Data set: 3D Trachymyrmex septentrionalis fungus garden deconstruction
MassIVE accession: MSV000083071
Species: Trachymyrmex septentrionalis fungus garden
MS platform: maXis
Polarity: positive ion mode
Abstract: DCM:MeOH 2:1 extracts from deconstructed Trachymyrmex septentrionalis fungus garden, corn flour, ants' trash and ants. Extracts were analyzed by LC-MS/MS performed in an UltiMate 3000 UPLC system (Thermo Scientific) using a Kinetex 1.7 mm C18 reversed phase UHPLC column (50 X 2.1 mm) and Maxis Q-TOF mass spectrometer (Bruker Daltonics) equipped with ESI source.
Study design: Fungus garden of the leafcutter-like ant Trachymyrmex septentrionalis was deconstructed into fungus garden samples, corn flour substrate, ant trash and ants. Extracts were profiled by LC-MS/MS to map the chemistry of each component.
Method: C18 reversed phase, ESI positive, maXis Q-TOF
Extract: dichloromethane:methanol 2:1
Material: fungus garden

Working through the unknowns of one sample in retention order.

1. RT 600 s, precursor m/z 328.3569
[109.0624,35],
[128.1472,71],
[156.1761,35],
[170.1989,38],
[174.1861,50] [C10H24NO+],
[198.2223,71] [C13H28N+],
[216.2351,44],
[240.2712,37],
[242.0953,32],
[268.3046,37],
[282.3159,999] [C19H40N+ (loss of C2H6O)],
[283.3168,107],
[326.3799,68],
[328.3538,144]
Likely formula C21H45NO ([M+H]+, ion C21H46NO+). A better scan would help confirm this.

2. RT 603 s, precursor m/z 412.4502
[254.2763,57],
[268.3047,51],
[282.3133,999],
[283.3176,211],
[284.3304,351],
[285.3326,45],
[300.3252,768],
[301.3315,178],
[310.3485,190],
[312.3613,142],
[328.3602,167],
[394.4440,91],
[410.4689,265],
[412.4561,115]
Ion formula probably C27H58NO+. A better scan would help confirm this.

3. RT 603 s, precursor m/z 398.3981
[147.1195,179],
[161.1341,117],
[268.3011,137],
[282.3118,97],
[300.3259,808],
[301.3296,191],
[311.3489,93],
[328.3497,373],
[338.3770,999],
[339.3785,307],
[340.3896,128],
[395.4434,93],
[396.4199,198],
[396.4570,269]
Composition C25H52NO2+; not identified further. A better scan would help confirm this.
